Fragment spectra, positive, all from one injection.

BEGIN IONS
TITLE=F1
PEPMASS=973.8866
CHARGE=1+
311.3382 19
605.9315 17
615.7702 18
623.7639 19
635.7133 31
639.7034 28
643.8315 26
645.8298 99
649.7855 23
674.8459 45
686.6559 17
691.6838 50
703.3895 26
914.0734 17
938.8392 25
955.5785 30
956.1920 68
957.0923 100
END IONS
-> Ion formula probably C61H117N2O6+. This ion alone may not settle the call. Observed at 72.6 min.

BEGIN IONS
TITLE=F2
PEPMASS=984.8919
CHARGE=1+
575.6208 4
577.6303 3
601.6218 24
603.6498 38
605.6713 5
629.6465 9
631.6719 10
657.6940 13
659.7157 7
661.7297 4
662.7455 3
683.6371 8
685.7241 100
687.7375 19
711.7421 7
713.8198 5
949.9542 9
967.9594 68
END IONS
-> Composition C63H118NO6+; not identified further. A better scan would help confirm this. Observed at 72.6 min.

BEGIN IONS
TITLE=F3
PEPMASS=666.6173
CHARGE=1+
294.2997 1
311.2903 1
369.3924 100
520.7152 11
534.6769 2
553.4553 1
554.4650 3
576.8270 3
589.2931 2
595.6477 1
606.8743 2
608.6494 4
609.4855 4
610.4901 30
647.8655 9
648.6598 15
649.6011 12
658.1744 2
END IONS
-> Composition C45H80NO2+; not identified further. A better scan would help confirm this. Some main peaks are unassigned, so the spectrum may be mixed. Observed at 72.6 min.

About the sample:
Source: Homo sapiens
Instrument: LTQ Orbitrap Velos
Material: Calu-3 2B4 cells
Time: 3 hours
Method: lipidomics, positive mode
Treatment: MERS-CoV delta35 mutant infection
Data set: Human Calu-3 cell lipidome response to an icMERS coronavirus
Tags: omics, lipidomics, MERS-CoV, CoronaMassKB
